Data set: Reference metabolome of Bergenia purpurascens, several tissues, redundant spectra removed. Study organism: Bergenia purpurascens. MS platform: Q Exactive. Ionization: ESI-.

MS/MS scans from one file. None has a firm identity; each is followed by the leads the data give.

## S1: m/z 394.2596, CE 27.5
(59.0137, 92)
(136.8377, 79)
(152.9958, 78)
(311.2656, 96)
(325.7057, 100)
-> Tentative composition C22H36NO5-. Much of the strong signal is not assigned to this ion.

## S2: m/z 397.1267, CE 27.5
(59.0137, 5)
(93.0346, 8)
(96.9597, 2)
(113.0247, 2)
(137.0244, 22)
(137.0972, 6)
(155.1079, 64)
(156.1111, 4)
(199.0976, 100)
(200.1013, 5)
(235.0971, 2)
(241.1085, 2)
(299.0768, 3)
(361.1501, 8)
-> Fragments: 361.1501 C16H25O9-, 199.0976 C10H15O4-, 155.1079 C9H15O2-, 137.0244 C7H5O3-. C16H26ClO9-; most likely C16H26O9 as [M+Cl]-. No structure assigned.

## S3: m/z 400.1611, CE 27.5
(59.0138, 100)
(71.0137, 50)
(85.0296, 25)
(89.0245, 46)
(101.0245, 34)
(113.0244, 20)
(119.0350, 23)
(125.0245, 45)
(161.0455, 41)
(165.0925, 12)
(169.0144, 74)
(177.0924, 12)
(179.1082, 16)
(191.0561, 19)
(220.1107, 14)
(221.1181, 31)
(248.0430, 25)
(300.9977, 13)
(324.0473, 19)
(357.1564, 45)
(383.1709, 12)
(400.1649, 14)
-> Peaks explained: 169.0144 C7H5O5-, 59.0138 C2H3O2-. C18H26NO9-; most likely C18H27NO9 as [M-H]-. No structure assigned.

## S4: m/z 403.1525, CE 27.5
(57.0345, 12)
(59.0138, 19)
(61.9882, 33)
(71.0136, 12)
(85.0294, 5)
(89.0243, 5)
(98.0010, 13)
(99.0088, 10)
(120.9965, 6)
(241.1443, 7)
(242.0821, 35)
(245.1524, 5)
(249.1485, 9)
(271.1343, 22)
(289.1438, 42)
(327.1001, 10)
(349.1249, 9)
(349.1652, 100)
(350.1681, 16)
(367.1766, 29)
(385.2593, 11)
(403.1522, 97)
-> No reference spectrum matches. Formula: undetermined. Mass differences fit HCl to 367.1766. By mass alone: 99.0088 C4H3O3-, 85.0294 C4H5O2-, 71.0136 C3H3O2-, 59.0138 C2H3O2-, 57.0345 C3H5O-.

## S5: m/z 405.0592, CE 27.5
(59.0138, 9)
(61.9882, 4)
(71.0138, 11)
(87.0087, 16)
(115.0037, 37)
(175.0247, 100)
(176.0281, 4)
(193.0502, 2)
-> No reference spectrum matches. Ranked ion formulas (unconfirmed): C16H18ClO10- (score 0.15, explains 89%). By mass alone: 115.0037 C4H3O4-, 87.0087 C3H3O3-, 71.0138 C3H3O2-, 59.0138 C2H3O2-.

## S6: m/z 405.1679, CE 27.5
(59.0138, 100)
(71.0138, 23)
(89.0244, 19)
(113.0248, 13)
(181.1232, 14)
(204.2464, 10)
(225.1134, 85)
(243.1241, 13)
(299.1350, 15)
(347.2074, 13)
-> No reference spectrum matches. Ranked ion formulas (unconfirmed): C18H30O8P- (score 0.68, explains 79%); C20H25N2O7- (score 0.16, explains 79%). If right, neutral C18H31O8P, [M-H]-. By mass alone: 113.0248 C5H5O3-, 89.0244 C3H5O3-, 71.0138 C3H3O2-, 59.0138 C2H3O2-. Often a marker: 89.0244 (lactate); isomers are possible.

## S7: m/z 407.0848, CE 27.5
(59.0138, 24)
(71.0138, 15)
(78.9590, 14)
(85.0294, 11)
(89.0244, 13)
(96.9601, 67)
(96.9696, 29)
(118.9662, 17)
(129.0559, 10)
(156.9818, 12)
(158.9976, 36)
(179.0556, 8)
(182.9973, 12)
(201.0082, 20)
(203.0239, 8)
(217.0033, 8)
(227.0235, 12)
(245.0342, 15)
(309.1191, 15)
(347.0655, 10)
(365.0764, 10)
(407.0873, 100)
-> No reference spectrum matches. Formula: undetermined. By mass alone: 129.0559 C6H9O3-, 89.0244 C3H5O3-, 85.0294 C4H5O2-, 71.0138 C3H3O2-, 59.0138 C2H3O2-. Often a marker: 89.0244 (lactate); isomers are possible.

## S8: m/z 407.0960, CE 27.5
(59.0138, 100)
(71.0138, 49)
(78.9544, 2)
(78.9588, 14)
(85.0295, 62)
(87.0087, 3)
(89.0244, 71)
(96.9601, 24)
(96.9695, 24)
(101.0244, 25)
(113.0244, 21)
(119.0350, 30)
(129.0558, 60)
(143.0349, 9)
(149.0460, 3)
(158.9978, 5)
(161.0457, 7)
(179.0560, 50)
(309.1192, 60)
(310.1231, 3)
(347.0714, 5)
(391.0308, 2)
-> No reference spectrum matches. Ranked ion formulas (unconfirmed): C12H24O13P- (score 0.76, explains 89%). Assuming C12H24O13P-: assigned ions: 309.1192 C12H21O9-, 179.0560 C6H11O6-, 129.0558 C6H9O3-, 89.0244 C3H5O3-, 85.0295 C4H5O2-, 59.0138 C2H3O2-. Mass differences fit H3PO4 to 309.1192.

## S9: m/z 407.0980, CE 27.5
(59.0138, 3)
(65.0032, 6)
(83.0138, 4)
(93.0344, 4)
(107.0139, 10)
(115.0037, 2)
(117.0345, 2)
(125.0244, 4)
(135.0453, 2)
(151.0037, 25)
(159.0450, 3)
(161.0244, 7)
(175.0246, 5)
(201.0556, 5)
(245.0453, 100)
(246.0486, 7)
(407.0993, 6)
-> Tentatively O=C(c1cccc(O)c1)c1c(O)cc(O)cc1OC1OC(CO)C(O)C(O)C1O or a related isomer (C19H20O10, [M-H]-). Likely class: Organooxygen compounds.
Chance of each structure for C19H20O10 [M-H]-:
  O=C(c1cccc(O)c1)c1c(O)cc(O)cc1OC1OC(CO)C(O)C(O)C1O (0.10)
  other (0.90)

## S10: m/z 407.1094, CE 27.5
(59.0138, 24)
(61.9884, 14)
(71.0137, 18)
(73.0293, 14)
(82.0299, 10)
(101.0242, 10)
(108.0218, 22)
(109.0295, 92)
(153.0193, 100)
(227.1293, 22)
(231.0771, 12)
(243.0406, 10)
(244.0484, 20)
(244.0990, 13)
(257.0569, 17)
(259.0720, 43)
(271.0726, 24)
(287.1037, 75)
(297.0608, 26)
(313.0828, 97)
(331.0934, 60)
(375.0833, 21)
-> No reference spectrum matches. Ranked ion formulas (unconfirmed): C18H19N2O9- (score 0.89, explains 97%). Mass differences fit CH4O to 375.0833, C6H8O6 to 231.0771. By mass alone: 109.0295 C6H5O2-, 101.0242 C4H5O3-, 82.0299 C4H4NO-, 73.0293 C3H5O2-, 71.0137 C3H3O2-, 59.0138 C2H3O2-.

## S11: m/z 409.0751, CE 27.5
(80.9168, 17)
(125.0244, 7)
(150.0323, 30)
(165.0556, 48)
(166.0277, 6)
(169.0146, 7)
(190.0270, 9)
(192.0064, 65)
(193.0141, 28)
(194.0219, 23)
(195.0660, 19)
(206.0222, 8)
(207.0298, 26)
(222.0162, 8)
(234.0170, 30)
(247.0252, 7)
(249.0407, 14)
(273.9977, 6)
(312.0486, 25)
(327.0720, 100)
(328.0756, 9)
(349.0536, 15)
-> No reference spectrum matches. Formula: undetermined. Mass differences fit C2H4O2 to 349.0536. By mass alone: 125.0244 C6H5O3-.

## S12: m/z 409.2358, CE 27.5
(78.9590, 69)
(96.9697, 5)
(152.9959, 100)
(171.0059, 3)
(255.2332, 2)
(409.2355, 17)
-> Likely the lipid LPA 16:0 (C19H39O7P, [M-H]-).

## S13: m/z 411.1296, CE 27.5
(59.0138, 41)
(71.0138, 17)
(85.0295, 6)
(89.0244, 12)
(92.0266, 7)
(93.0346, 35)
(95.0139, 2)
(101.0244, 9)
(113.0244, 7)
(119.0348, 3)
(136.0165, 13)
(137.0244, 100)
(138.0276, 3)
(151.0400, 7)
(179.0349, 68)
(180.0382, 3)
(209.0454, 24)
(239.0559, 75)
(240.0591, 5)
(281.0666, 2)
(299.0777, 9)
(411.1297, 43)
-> Fragment formulas: 239.0559 C11H11O6-, 179.0349 C9H7O4-, 137.0244 C7H5O3-. Tentatively CC1CC(OC2OC(COC(=O)c3ccc(O)cc3)C(O)C(O)C2O)CC(=O)O1 or a related isomer (C19H24O10, [M-H]-).
Chance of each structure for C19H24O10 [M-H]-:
  CC1CC(OC2OC(COC(=O)c3ccc(O)cc3)C(O)C(O)C2O)CC(=O)O1 (0.65)
  other (0.35)

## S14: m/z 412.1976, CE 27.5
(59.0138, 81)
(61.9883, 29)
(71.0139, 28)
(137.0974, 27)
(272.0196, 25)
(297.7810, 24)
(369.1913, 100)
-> Peaks explained: 369.1913 C19H29O7-, 71.0139 C3H3O2-, 59.0138 C2H3O2-. Tentative composition C20H30NO8-.

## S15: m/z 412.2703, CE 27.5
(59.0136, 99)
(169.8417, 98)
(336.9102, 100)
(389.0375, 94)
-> Tentative composition C22H38NO6-. Much of the strong signal is not assigned to this ion.

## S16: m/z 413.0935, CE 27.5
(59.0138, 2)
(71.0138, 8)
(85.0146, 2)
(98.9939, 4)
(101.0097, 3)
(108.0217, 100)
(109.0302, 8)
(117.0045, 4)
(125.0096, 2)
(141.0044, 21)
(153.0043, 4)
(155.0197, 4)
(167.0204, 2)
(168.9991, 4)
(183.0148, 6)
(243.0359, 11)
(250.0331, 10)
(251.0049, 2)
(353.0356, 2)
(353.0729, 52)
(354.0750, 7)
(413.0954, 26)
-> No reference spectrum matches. Formula: undetermined. Mass differences fit C2H4O2 to 353.0729. By mass alone: 71.0138 C3H3O2-.

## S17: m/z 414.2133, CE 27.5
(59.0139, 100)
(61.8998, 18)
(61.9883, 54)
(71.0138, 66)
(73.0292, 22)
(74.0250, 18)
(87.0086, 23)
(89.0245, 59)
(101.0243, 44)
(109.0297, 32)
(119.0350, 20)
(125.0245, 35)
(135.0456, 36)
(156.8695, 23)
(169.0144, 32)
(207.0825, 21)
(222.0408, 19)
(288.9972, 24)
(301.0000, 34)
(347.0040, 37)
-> Tentative composition C20H32NO8-.

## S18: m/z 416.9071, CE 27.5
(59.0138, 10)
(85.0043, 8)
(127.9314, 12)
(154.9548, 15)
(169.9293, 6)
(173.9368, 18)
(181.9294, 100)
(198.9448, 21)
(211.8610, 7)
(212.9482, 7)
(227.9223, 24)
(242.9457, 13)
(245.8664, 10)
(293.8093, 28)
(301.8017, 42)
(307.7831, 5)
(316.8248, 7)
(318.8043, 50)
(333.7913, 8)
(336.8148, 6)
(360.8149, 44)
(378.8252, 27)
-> Likely inorganic or metal-containing ion.

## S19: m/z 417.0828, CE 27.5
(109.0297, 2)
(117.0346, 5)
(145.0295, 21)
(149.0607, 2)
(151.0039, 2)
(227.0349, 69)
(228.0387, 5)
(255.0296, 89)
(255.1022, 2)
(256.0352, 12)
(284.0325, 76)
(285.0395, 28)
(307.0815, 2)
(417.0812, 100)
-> Fragment formulas: 227.0349 C13H7O4-, 145.0295 C9H5O2-, 117.0346 C8H5O-. [M-H]- of C20H18O10; probably Juglanin, O=c1c(OC2OC(CO)C(O)C2O)c(-c2ccc(O)cc2)oc2cc(O)cc(O)c12 or a near isomer.
Chance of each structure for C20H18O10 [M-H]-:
  Juglanin, O=c1c(OC2OC(CO)C(O)C2O)c(-c2ccc(O)cc2)oc2cc(O)cc(O)c12 (0.20)
  Kaempferol-3-O-arabinoside, O=c1c(OC2OCC(O)C(O)C2O)c(-c2ccc(O)cc2)oc2cc(O)cc(O)c12 (0.14)
  other (0.66)

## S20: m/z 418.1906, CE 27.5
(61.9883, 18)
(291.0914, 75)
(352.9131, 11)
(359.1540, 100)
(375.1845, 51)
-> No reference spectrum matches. Ranked ion formulas (unconfirmed): C19H32NO7S- (score 0.80, explains 90%). Assuming C19H32NO7S-: fragments: 359.1540 C17H27O6S-, 291.0914 C12H19O6S-. Mass differences fit HNCO to 375.1845.

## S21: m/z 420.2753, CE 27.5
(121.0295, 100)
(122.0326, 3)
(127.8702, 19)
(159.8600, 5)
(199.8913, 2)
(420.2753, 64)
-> Tentative composition C24H38NO5-.

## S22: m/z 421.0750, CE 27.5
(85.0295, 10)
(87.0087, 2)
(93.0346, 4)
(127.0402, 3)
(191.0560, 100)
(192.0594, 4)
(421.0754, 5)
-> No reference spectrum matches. Ranked ion formulas (unconfirmed): C12H22O14P- (score 0.44, explains 92%); C23H17O6S- (score 0.26, explains 92%). By mass alone: 85.0295 C4H5O2-.
